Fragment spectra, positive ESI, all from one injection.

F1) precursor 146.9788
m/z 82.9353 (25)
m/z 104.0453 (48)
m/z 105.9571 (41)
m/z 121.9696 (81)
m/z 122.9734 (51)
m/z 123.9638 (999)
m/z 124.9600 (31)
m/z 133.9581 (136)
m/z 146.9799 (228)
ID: Reads as inorganic or metal-containing ion. It comes off at 598 s.

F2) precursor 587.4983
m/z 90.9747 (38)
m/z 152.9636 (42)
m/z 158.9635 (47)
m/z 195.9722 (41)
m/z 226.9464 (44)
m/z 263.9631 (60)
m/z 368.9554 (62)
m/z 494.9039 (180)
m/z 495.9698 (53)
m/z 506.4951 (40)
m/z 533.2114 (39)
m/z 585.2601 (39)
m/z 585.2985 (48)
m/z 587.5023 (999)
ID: Ion formula probably C36H68NaO4+. Another ion of the same compound would help confirm this. It comes off at 627 s.

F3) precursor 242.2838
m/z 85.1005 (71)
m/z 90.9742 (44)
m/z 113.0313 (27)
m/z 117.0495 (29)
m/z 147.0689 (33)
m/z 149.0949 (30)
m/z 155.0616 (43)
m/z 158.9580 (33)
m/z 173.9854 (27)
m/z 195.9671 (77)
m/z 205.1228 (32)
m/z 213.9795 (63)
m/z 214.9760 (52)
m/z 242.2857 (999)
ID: Ion formula probably C16H36N+. It comes off at 610 s.

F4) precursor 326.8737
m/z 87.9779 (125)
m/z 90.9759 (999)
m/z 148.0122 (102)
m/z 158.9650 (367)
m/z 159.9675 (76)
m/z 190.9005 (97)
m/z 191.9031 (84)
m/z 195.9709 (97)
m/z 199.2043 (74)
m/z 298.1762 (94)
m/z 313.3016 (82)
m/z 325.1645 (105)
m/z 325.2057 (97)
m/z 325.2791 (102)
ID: Probably not a sample metabolite as such: salt cluster ion, C2H4O4Cl2F3Na3K+. This scan alone may not settle the call. It comes off at 610 s.

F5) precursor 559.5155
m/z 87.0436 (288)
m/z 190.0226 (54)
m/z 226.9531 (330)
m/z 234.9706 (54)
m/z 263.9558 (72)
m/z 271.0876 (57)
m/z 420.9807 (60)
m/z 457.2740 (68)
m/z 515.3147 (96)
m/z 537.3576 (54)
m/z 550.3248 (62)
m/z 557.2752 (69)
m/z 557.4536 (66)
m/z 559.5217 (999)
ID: Ion formula probably C34H68N2NaO2+. Another ion of the same compound would help confirm this. It comes off at 618 s.

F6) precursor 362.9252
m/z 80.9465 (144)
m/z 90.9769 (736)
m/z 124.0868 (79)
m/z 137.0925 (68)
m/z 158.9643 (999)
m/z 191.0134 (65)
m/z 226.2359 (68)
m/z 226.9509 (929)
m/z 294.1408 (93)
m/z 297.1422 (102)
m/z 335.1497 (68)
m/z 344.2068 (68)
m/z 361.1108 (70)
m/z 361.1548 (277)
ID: Reads as inorganic or metal-containing ion. It comes off at 599 s.

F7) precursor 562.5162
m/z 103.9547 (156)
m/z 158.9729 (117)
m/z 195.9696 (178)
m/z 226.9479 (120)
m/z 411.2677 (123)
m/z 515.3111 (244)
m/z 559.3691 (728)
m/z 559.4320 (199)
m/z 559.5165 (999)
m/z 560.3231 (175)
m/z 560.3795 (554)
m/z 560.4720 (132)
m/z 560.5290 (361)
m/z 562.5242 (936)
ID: Ion formula probably C36H68NO3+. This scan alone may not settle the call. Much of the strong signal is not assigned to this ion. It comes off at 602 s.

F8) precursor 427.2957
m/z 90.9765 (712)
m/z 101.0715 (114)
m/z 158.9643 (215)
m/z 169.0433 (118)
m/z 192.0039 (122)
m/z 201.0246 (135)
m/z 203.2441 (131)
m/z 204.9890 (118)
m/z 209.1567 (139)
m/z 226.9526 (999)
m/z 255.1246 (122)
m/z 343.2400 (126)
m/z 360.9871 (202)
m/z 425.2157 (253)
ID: Small ions: 101.0715 C4H9N2O+. It comes off at 626 s.

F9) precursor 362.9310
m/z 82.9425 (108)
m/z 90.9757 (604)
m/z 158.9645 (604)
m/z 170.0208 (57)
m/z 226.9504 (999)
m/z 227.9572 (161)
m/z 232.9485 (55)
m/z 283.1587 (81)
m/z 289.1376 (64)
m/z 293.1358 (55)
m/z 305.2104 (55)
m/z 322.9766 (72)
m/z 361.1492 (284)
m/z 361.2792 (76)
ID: Reads as inorganic or metal-containing ion. It comes off at 608 s.

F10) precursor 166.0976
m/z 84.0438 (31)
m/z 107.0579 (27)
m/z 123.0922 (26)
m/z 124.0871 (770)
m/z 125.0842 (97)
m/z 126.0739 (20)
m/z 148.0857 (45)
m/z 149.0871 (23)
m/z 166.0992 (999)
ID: Losses from the precursor: C2H2O to 124.0871. Candidate ion formulas, none certain: C8H12N3O+ 0.92. Top candidate: [M+H]+ of C8H11N3O. Assuming C8H12N3O+: fragments: 124.0871 C6H10N3+, 84.0438 C4H6NO+. It comes off at 603 s.

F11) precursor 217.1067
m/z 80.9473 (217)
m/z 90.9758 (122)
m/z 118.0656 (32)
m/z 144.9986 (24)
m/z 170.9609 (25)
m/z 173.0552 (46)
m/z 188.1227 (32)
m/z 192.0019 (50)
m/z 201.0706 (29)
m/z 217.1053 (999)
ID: Small ions: 173.0552 C6H9N2O4+, 118.0656 C8H8N+. It comes off at 619 s.

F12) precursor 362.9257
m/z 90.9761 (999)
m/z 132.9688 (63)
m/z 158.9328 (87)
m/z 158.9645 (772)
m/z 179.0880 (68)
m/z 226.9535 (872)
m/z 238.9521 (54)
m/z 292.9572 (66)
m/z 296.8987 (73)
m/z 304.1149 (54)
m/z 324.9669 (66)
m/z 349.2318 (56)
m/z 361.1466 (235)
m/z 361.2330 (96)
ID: Reads as inorganic or metal-containing ion. It comes off at 629 s.

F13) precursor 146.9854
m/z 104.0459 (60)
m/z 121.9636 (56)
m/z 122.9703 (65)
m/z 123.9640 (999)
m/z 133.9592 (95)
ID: Reads as inorganic or metal-containing ion. It comes off at 617 s.

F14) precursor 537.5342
m/z 213.2356 (27)
m/z 233.0313 (26)
m/z 258.0244 (36)
m/z 271.7642 (36)
m/z 281.2933 (145) C18H37N2+
m/z 282.2797 (999) C18H36NO+
m/z 283.2821 (259)
m/z 299.3047 (215) C18H39N2O+
m/z 300.3077 (47)
m/z 469.9896 (39)
m/z 534.2903 (33)
m/z 534.3758 (38)
m/z 535.3244 (29)
m/z 537.5366 (644) C34H69N2O2+ precursor
ID: [M+H]+ of C34H68N2O2; a weak lead is N-[2-(hexadecanoylamino)ethyl]hexadecanamide, CCCCCCCCCCCCCCCC(=O)NCCNC(=O)CCCCCCCCCCCCCCC or something close to it. Class: Fatty Acyls. This scan alone may not settle the call. It comes off at 622 s.
Candidates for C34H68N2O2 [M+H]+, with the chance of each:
  N-[2-(hexadecanoylamino)ethyl]hexadecanamide, CCCCCCCCCCCCCCCC(=O)NCCNC(=O)CCCCCCCCCCCCCCC: 0.59
  none of these: 0.41

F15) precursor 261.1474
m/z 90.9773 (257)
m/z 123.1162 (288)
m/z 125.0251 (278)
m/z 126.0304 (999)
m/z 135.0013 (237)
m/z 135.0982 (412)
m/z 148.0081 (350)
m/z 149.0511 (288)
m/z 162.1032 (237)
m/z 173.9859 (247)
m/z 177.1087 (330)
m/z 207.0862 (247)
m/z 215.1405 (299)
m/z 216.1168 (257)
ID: Tentatively geranyl acetoacetate, CC(=O)CC(=O)OCC=C(C)CCC=C(C)C (C14H22O3, [M+Na]+). It comes off at 615 s.

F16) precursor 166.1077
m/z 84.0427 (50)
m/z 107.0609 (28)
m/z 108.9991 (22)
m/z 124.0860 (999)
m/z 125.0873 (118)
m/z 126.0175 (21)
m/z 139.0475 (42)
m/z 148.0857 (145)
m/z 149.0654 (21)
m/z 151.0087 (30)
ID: Unassigned. It comes off at 630 s.

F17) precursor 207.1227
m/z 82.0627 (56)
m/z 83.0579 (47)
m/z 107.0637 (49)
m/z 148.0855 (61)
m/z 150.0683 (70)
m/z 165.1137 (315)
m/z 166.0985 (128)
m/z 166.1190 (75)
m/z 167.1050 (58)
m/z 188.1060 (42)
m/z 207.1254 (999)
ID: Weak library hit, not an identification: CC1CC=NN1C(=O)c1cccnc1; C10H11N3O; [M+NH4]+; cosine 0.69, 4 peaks. It comes off at 618 s.

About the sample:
Organism: Homo sapiens
Instrument: impact
Extract: ethanol-water (9:1)
Material: feces
Time: day 18
Clinical group: healthy
Method: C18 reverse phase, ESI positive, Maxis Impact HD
Dataset: Malawi Legume Study
Keywords: Stool, metabolomics
